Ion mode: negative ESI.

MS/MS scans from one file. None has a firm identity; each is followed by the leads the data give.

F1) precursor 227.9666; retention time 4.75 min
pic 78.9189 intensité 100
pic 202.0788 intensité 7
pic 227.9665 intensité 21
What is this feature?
Likely formula C8H8BrNO2 ([M-H]-, ion C8H7BrNO2-). Confidence 0.99.
Peak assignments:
  m/z 78.9189 Br- (C8H7NO2 lost)
  m/z 227.9665 precursor

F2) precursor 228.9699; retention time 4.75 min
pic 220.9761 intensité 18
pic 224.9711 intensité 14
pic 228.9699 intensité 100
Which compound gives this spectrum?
The ion is C8H7BrNO2-. What was isolated is the M+1 isotope of that ion.

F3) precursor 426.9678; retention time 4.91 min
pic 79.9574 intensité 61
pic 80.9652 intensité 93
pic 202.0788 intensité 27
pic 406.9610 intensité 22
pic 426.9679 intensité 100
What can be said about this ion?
Likely inorganic or metal-containing ion. Confidence 0.80.

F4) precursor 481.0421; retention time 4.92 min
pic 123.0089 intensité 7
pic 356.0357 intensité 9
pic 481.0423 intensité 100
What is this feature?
Likely formula C24H18O7S2 ([M-H]-, ion C24H17O7S2-). Likely class: Benzene and substituted derivatives. A better scan would help confirm this. Confidence 0.92.
Peak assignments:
  m/z 356.0357 C18H12O6S-•
  m/z 481.0423 precursor
Candidates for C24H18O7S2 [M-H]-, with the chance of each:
  O=S(=O)(c1ccc(O)cc1)c1ccc(Oc2ccc(S(=O)(=O)c3ccc(O)cc3)cc2)cc1 0.23
  O=S(=O)(c1ccc(Oc2ccc(S(=O)(=O)c3cccc(O)c3)cc2)cc1)c1cccc(O)c1 0.05
  other 0.72

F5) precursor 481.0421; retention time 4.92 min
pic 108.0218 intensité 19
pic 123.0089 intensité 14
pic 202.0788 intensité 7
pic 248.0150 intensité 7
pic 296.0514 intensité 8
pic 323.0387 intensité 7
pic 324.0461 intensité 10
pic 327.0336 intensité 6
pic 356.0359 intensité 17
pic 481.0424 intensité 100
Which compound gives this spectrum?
[M-H]- of C24H18O7S2; best candidate, uncertain: O=S(=O)(c1ccc(O)cc1)c1ccc(Oc2ccc(S(=O)(=O)c3ccc(O)cc3)cc2)cc1. Likely class: Benzene and substituted derivatives. Confidence 0.54.
Peak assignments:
  m/z 108.0218 C6H4O2-•
  m/z 248.0150 C12H8O4S-•
  m/z 296.0514 C17H12O3S-•
  m/z 323.0387 C18H11O4S- (C6H6O3S lost)
  m/z 324.0461 C18H12O4S-•
  m/z 327.0336 C17H11O5S- (C7H6O2S lost)
  m/z 356.0359 C18H12O6S-•
  m/z 481.0424 precursor
Candidates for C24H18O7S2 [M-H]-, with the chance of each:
  O=S(=O)(c1ccc(O)cc1)c1ccc(Oc2ccc(S(=O)(=O)c3ccc(O)cc3)cc2)cc1 0.54
  O=S(=O)(c1ccc(Oc2ccc(S(=O)(=O)c3ccccc3O)cc2)cc1)c1ccccc1O 0.04
  other 0.42

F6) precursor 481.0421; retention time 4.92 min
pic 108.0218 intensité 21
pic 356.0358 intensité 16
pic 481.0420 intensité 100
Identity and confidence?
Likely formula C24H18O7S2 ([M-H]-, ion C24H17O7S2-). Likely class: Benzene and substituted derivatives. A better scan would help confirm this. Confidence 0.92.
Peak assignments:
  m/z 108.0218 C6H4O2-•
  m/z 356.0358 C18H12O6S-•
  m/z 481.0420 precursor
Candidates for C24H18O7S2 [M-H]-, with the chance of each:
  O=S(=O)(c1ccc(O)cc1)c1ccc(Oc2ccc(S(=O)(=O)c3ccc(O)cc3)cc2)cc1 0.48
  O=S(=O)(c1ccc(Oc2ccc(S(=O)(=O)c3ccccc3O)cc2)cc1)c1ccccc1O 0.03
  other 0.49

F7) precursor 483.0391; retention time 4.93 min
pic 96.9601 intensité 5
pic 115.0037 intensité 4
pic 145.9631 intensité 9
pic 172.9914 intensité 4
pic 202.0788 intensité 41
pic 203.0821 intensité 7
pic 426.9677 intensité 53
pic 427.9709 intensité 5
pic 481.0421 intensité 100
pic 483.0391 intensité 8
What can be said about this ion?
Ion formula probably C24H17O7S2-. What was isolated is the M+2 isotope of that ion. Confidence 0.71.

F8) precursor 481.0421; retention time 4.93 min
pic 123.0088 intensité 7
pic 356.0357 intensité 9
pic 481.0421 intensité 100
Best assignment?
Likely formula C24H18O7S2 ([M-H]-, ion C24H17O7S2-). Likely class: Benzene and substituted derivatives. A better scan would help confirm this. Confidence 0.92.
Peak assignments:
  m/z 356.0357 C18H12O6S-•
  m/z 481.0421 precursor
Candidates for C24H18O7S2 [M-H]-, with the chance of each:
  O=S(=O)(c1ccc(O)cc1)c1ccc(Oc2ccc(S(=O)(=O)c3ccc(O)cc3)cc2)cc1 0.48
  O=S(=O)(c1ccc(Oc2ccc(S(=O)(=O)c3ccccc3O)cc2)cc1)c1ccccc1O 0.03
  other 0.49
